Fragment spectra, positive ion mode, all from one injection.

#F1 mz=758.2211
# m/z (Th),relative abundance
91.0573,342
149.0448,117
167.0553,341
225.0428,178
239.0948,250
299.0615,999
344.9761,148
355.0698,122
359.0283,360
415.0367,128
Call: Reads as siloxane background ion. Retention time: 11.0 min.

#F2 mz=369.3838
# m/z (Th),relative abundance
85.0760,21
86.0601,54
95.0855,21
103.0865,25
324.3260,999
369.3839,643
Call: [M+H]+ of C23H48N2O; a weak lead is Stearamidopropyl dimethylamine, CCCCCCCCCCCCCCCCCC(=O)NCCCN(C)C or something close to it. Likely class: Fatty Acyls. Retention time: 11.0 min.
Chance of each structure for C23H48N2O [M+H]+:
Stearamidopropyl dimethylamine, CCCCCCCCCCCCCCCCCC(=O)NCCCN(C)C 48%
something else 52%

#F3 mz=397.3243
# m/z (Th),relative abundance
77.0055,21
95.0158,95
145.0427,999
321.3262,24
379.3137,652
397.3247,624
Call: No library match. Candidate ion formulas, none certain: C23H45N2OS+ 0.45. Precursor loses H2O to 379.3137. Retention time: 11.1 min.

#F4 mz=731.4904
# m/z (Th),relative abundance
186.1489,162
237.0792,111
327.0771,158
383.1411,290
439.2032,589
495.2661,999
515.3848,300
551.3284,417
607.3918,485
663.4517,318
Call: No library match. No formula scored well. Retention time: 11.1 min.

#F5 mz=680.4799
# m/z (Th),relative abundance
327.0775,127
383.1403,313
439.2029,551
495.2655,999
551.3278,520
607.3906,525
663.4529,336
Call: Likely Tris(2,4-di-tert-butylphenyl)phosphate, CC(C)(C)c1ccc(OP(=O)(Oc2ccc(C(C)(C)C)cc2C(C)(C)C)Oc2ccc(C(C)(C)C)cc2C(C)(C)C)c(C(C)(C)C)c1 (C42H63O4P, [M+NH4]+). Likely class: Organic phosphoric acids and derivatives. Retention time: 11.2 min.
Chance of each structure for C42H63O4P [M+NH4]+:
Tris(2,4-di-tert-butylphenyl)phosphate, CC(C)(C)c1ccc(OP(=O)(Oc2ccc(C(C)(C)C)cc2C(C)(C)C)Oc2ccc(C(C)(C)C)cc2C(C)(C)C)c(C(C)(C)C)c1 84%
something else 16%

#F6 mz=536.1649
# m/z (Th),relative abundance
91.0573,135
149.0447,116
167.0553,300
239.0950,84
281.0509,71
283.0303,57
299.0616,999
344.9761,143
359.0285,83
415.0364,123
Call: Reads as siloxane background ion. Retention time: 11.2 min.

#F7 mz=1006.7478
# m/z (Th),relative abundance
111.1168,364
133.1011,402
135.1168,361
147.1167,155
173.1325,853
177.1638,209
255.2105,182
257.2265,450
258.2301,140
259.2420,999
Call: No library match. No formula scored well. Small ions: 173.1325 C13H17+, 147.1167 C11H15+, 135.1168 C10H15+, 133.1011 C10H13+, 111.1168 C8H15+. Retention time: 11.2 min.

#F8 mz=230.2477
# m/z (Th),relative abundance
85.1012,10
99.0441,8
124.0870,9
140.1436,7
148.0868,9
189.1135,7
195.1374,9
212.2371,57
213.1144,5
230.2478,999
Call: C14H32NO+; most likely C14H31NO as [M+H]+. No structure assigned. Retention time: 11.2 min.

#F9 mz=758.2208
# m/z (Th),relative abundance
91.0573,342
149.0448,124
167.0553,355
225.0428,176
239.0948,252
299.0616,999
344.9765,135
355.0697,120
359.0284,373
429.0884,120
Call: Reads as siloxane background ion. Retention time: 11.2 min.

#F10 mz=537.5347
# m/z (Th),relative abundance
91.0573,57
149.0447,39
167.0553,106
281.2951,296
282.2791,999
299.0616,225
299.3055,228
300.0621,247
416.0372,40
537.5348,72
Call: [M+H]+ of C34H68N2O2; a weak lead is N-[2-(hexadecanoylamino)ethyl]hexadecanamide, CCCCCCCCCCCCCCCC(=O)NCCNC(=O)CCCCCCCCCCCCCCC or something close to it. This scan alone may not settle the call. Retention time: 11.2 min.
Chance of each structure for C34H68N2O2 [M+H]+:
N-[2-(hexadecanoylamino)ethyl]hexadecanamide, CCCCCCCCCCCCCCCC(=O)NCCNC(=O)CCCCCCCCCCCCCCC 52%
something else 48%

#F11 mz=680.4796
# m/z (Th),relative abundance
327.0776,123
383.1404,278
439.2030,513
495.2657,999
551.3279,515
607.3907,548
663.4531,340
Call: Likely Tris(2,4-di-tert-butylphenyl)phosphate, CC(C)(C)c1ccc(OP(=O)(Oc2ccc(C(C)(C)C)cc2C(C)(C)C)Oc2ccc(C(C)(C)C)cc2C(C)(C)C)c(C(C)(C)C)c1 (C42H63O4P, [M+NH4]+). Likely class: Organic phosphoric acids and derivatives. Retention time: 11.3 min.
Chance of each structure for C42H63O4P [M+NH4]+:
Tris(2,4-di-tert-butylphenyl)phosphate, CC(C)(C)c1ccc(OP(=O)(Oc2ccc(C(C)(C)C)cc2C(C)(C)C)Oc2ccc(C(C)(C)C)cc2C(C)(C)C)c(C(C)(C)C)c1 84%
something else 16%

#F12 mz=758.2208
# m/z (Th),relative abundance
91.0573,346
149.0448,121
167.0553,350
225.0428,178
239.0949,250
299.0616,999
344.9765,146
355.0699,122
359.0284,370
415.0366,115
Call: Reads as siloxane background ion. Retention time: 11.3 min.

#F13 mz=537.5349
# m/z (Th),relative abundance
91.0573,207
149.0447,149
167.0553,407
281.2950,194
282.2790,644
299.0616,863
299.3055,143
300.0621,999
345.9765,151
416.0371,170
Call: C34H69N2O2+; most likely C34H68N2O2 as [M+H]+. No structure assigned. Some main peaks are unassigned, so the spectrum may be mixed. Retention time: 11.3 min.

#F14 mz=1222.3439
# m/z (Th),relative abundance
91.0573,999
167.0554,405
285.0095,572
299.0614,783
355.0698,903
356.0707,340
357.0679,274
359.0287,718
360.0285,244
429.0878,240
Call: Reads as siloxane background ion. Retention time: 11.4 min.

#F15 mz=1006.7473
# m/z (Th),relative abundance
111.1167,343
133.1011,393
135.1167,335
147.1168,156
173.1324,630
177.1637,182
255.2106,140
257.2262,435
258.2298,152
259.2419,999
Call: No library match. No formula scored well. Small ions: 173.1324 C13H17+, 147.1168 C11H15+, 135.1167 C10H15+, 133.1011 C10H13+, 111.1167 C8H15+. Retention time: 11.4 min.

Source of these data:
Source given for the study: environmental samples
Mass spectrometer: Q Exactive
Preparation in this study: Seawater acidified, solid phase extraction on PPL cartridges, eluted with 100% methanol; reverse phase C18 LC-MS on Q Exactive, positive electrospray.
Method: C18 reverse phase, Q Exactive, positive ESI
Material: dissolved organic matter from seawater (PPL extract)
Extract: solid phase extraction (PPL), methanol
Study: Lab ETNP 2017 and 2018
Keywords: DOM, marine metabolomes
